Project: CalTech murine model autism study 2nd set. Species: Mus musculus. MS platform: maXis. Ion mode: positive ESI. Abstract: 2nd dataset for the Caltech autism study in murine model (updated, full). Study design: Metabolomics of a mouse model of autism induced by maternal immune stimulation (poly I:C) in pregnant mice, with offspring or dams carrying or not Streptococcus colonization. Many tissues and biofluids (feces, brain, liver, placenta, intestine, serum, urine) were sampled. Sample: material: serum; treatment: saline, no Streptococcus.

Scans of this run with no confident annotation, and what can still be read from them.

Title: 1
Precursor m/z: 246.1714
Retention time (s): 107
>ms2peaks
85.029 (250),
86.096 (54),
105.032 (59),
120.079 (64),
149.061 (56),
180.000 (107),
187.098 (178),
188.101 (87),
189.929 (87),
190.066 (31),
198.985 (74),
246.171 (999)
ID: Assigned ions: 187.098 C9H15O4+, 85.029 C4H5O2+. Best ion formula, uncertain: C12H24NO4+. Confidence 0.86.

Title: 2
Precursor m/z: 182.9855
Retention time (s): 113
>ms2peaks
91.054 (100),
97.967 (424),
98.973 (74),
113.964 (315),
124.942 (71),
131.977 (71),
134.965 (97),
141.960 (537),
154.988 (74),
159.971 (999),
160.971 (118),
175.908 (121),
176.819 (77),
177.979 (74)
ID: Likely inorganic or metal-containing ion. Confidence 0.80.

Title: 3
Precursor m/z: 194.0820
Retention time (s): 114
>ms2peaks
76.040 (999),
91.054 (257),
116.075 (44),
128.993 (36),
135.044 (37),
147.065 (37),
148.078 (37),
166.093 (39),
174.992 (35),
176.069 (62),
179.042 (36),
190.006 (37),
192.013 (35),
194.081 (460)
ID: Main product ions: 91.054 C7H7+, 76.040 C2H6NO2+. Tentatively Phenylacetylglycine, O=C(O)CNC(=O)Cc1ccccc1 (C10H11NO3, [M+H]+). Confidence 0.58.
Possible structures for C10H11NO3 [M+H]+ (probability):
- Phenylacetylglycine, O=C(O)CNC(=O)Cc1ccccc1: 0.58
- other: 0.42

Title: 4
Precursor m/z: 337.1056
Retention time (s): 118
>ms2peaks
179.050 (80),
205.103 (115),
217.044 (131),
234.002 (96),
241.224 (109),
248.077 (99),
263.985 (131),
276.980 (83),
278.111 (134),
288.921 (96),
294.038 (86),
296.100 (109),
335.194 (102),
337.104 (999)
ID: Best ion formula, uncertain: C18H18NaO5+.

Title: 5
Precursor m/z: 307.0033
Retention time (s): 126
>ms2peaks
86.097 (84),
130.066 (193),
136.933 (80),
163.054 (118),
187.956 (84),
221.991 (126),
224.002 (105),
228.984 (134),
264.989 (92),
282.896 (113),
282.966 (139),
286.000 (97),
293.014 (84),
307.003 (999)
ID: The ion is C10H9ClN4NaO2S+. This ion alone may not settle the call.

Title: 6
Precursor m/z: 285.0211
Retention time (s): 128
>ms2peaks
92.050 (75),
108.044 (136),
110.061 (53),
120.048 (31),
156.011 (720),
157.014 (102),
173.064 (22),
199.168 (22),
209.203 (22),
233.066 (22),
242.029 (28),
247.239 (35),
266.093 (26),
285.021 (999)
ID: Main product ions: 156.011 C6H6NO2S+, 108.044 C6H6NO+. Tentatively Sulfachloropyridazine, Nc1ccc(S(=O)(=O)Nc2ccc(Cl)nn2)cc1 (C10H9ClN4O2S, [M+H]+). Likely class: Benzene and substituted derivatives. Confidence 0.62.
Possible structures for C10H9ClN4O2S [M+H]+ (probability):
- Sulfachloropyridazine, Nc1ccc(S(=O)(=O)Nc2ccc(Cl)nn2)cc1: 0.62
- Sulfaclozine, Nc1ccc(S(=O)(=O)Nc2cncc(Cl)n2)cc1: 0.04
- other: 0.34

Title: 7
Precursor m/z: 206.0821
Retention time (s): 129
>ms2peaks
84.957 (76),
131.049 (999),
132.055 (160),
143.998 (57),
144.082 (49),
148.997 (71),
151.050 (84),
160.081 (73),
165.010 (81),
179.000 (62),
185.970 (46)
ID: Main product ions: 144.082 C10H10N+, 131.049 C9H7O+. Best ion formula, uncertain: C11H12NO3+. Confidence 0.74.

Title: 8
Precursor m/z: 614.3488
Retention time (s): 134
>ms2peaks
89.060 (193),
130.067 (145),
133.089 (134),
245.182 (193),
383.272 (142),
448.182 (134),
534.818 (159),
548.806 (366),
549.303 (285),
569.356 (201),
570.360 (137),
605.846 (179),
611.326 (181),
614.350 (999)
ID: Losses from the precursor: CO2 to 570.360.

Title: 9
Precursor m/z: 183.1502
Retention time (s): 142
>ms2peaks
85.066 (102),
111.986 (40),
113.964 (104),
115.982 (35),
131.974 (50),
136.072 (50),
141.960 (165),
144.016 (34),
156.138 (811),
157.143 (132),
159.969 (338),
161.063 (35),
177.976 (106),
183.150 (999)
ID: Ion C10H19N2O+, likely [M+H]+ of C10H18N2O; structure open. A better scan would help confirm this. Confidence 0.83.

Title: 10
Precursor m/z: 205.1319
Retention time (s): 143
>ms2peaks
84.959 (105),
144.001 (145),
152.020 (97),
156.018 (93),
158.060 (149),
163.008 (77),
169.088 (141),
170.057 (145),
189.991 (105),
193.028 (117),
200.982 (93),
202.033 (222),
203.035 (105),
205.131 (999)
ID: Best ion formula, uncertain: C10H18N2NaO+. This ion alone may not settle the call. Much of the strong signal is not assigned to this ion.

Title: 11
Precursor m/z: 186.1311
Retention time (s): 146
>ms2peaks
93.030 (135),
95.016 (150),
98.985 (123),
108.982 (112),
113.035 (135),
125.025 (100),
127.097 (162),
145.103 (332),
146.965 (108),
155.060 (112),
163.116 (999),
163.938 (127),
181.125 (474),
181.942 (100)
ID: Unknown.

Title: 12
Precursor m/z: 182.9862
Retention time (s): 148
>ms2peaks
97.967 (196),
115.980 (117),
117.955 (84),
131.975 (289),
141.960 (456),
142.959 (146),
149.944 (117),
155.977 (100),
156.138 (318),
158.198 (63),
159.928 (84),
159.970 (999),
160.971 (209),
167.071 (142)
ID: Likely inorganic or metal-containing ion. Confidence 0.80.

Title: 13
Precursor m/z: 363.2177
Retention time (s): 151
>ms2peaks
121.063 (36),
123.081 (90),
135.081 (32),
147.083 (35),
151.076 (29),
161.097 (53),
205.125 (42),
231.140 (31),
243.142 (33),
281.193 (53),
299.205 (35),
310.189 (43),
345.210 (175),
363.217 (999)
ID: Best ion formula, uncertain: C21H31O5+. A better scan would help confirm this.

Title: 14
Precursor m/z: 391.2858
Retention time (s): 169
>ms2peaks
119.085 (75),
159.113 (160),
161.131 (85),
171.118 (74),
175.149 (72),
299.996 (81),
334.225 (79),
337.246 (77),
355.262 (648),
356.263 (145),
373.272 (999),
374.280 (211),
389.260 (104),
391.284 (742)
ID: Peaks explained: 373.272 C24H37O3+, 355.262 C24H35O2+. Ion C24H39O4+, likely [M+H]+ of C24H38O4; structure open. Confidence 0.70.

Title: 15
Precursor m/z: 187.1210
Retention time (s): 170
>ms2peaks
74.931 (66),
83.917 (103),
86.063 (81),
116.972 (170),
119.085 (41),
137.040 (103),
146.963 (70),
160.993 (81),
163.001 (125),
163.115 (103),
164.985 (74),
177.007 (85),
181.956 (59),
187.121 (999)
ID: The ion is C10H16N2Na+. This ion alone may not settle the call.
